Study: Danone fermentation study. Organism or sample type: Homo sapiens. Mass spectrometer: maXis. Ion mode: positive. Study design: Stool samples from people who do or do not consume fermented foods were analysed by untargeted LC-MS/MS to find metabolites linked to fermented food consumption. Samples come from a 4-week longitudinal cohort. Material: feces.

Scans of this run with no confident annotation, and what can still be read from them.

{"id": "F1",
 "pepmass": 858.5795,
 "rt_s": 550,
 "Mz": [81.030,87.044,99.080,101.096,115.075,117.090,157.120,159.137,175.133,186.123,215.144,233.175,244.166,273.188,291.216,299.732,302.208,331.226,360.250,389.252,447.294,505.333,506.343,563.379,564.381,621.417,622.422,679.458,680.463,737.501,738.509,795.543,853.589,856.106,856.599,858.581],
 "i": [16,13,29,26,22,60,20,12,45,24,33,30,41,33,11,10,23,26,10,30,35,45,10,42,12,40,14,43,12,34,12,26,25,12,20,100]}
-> Small ions: 99.080 C6H11O+, 87.044 C4H7O2+. No formula scored well. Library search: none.

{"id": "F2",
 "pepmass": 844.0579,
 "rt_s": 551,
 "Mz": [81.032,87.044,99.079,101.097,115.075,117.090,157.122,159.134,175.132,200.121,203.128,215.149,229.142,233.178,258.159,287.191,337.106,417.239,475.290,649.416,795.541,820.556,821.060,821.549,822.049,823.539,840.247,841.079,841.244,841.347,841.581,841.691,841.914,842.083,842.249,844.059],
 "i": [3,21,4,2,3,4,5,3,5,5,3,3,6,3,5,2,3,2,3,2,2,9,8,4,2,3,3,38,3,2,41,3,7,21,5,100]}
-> Small ions: 157.122 C9H17O2+, 115.075 C6H11O2+, 101.097 C6H13O+, 87.044 C4H7O2+. No formula scored well. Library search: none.

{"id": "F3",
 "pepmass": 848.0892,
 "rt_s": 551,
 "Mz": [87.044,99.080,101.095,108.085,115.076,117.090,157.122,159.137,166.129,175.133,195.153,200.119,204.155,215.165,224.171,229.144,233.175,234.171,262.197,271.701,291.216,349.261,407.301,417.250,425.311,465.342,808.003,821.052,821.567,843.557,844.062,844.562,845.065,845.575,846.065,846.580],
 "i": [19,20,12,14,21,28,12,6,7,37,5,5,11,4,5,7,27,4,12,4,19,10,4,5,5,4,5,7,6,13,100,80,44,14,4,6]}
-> Small ions: 157.122 C9H17O2+, 115.076 C6H11O2+, 99.080 C6H11O+, 87.044 C4H7O2+. No formula scored well. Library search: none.

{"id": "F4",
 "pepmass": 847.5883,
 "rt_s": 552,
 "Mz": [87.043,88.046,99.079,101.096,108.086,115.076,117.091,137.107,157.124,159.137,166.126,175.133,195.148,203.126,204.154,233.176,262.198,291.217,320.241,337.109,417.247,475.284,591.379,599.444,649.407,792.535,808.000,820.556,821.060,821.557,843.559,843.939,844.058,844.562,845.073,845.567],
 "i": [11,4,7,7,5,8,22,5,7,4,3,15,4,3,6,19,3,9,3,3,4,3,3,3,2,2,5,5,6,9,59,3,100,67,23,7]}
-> Small ions: 137.107 C8H13N2+, 117.091 C6H13O2+, 115.076 C6H11O2+, 101.096 C6H13O+, 87.043 C4H7O2+. No formula scored well. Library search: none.

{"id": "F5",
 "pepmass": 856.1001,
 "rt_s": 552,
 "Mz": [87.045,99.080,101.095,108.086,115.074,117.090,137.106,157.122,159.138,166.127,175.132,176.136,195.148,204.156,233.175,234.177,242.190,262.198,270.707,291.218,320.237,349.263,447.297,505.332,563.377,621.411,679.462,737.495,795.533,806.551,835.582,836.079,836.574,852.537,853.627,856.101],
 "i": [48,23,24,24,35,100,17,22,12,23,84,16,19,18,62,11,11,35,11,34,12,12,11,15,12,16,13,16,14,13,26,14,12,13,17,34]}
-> Small ions: 159.138 C9H19O2+, 157.122 C9H17O2+, 137.106 C8H13N2+, 87.045 C4H7O2+. No formula scored well. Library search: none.

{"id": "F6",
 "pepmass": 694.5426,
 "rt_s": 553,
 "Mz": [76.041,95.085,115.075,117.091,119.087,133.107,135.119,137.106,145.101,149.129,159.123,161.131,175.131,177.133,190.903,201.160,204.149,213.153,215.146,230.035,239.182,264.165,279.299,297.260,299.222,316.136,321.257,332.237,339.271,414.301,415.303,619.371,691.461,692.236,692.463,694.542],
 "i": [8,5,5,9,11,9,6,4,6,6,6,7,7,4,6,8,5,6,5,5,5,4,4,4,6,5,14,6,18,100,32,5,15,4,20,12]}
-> Tentative composition C44H72NO5+. Confidence 0.59.
Peaks:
  694.542: C44H72NO5+ (precursor)
  414.301: C26H40NO3+
  332.237: C24H30N+
  321.257: C24H33+
  299.222: C17H31O4+
  145.101: C11H13+
  117.091: C6H13O2+
  115.075: C6H11O2+
  95.085: C7H11+

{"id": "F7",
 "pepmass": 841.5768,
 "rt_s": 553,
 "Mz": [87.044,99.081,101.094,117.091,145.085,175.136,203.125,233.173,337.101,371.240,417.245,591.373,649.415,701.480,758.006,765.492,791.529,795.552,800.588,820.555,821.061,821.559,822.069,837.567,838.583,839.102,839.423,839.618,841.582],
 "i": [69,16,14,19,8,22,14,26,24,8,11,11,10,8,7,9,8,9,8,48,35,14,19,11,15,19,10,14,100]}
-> Small ions: 99.081 C6H11O+, 87.044 C4H7O2+. No formula scored well. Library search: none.

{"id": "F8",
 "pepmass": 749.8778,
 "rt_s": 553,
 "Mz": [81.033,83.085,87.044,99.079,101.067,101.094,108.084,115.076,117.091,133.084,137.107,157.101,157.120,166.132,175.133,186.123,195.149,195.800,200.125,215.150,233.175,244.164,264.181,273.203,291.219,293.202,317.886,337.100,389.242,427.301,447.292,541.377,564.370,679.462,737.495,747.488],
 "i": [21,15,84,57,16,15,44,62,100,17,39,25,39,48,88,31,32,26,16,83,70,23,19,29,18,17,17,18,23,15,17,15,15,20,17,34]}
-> Small ions: 157.101 C12H13+, 137.107 C8H13N2+, 117.091 C6H13O2+, 115.076 C6H11O2+, 87.044 C4H7O2+, 83.085 C6H11+. No formula scored well. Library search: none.

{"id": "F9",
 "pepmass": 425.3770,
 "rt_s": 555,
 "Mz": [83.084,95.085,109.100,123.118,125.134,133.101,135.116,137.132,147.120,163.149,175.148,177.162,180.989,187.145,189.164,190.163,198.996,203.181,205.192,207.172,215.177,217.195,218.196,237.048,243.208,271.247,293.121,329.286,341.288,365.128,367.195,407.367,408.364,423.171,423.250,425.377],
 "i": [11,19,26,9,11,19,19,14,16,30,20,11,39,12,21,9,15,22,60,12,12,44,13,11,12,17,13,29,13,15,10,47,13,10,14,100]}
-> The ion is C30H49O+.

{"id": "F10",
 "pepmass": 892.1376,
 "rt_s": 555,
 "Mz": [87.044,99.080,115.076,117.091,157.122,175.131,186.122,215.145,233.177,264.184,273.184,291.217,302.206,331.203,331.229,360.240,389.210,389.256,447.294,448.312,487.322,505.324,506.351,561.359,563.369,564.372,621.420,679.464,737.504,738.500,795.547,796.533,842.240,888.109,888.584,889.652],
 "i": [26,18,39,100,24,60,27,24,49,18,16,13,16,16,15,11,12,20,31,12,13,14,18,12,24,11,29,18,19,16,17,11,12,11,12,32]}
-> Small ions: 117.091 C6H13O2+, 87.044 C4H7O2+. No formula scored well. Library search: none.

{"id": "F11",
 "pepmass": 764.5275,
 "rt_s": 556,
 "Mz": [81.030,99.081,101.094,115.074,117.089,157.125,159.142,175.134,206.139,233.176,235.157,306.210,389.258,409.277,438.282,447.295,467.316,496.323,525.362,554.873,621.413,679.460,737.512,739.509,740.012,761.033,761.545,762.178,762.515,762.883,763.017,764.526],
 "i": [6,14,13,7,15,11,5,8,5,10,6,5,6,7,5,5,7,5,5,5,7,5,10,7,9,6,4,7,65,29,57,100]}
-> Tentative composition C43H75NO8P+. A better scan would help confirm this.

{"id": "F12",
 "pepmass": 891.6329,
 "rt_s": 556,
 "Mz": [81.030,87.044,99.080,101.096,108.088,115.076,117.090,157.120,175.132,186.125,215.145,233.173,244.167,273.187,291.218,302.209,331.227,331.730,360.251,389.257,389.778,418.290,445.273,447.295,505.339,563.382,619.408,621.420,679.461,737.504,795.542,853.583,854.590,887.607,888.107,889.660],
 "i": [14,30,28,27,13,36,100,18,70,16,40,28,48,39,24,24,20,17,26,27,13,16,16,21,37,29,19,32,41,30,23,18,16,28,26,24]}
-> Small ions: 101.096 C6H13O+, 87.044 C4H7O2+. No formula scored well. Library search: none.

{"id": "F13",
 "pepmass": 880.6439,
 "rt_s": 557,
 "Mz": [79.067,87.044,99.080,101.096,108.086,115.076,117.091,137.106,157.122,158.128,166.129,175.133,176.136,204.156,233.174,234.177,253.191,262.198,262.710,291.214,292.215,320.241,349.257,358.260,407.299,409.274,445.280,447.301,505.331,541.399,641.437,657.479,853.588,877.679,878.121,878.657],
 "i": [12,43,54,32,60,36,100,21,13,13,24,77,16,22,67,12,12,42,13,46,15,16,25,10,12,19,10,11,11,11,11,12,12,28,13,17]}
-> Small ions: 158.128 C7H16N3O+, 117.091 C6H13O2+, 115.076 C6H11O2+, 87.044 C4H7O2+. No formula scored well. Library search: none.

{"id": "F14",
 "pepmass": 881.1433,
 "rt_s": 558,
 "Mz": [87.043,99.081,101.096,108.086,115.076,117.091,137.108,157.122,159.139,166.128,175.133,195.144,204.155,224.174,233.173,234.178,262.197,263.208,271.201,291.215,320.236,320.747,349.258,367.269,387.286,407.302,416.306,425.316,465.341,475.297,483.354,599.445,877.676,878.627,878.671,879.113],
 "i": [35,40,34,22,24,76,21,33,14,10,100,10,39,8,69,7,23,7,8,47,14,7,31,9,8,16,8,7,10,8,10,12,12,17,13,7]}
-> Small ions: 157.122 C9H17O2+, 137.108 C8H13N2+, 115.076 C6H11O2+, 101.096 C6H13O+, 99.081 C6H11O+. No formula scored well. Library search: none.

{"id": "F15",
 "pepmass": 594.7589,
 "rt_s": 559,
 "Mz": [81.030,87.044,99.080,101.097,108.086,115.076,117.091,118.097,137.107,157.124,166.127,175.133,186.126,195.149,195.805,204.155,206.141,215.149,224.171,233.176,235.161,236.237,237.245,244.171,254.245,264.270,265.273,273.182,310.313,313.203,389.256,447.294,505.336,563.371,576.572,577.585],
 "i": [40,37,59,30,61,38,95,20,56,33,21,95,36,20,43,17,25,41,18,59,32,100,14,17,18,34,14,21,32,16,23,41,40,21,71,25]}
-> Small ions: 137.107 C8H13N2+, 115.076 C6H11O2+, 87.044 C4H7O2+. No formula scored well. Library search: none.

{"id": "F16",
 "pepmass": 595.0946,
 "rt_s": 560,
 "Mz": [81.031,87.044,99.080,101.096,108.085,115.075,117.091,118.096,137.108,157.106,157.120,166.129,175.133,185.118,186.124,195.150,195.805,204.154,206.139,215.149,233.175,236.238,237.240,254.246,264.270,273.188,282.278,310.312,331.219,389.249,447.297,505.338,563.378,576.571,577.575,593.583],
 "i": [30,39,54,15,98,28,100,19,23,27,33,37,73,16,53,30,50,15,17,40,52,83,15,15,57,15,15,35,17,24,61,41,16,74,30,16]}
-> Small ions: 115.075 C6H11O2+, 87.044 C4H7O2+. No formula scored well. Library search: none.
